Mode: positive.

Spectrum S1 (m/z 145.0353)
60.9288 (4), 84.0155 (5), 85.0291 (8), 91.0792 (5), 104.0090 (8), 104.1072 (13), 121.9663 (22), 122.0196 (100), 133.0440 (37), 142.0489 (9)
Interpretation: Unassigned. Observed at 207 s.

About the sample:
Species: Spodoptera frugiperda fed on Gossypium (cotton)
MS platform: Q Exactive
Preparation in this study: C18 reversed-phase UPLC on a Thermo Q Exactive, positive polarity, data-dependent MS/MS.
Material: larval midgut content
Method: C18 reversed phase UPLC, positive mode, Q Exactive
Study: Massive Cotton pos gutcontent faeces
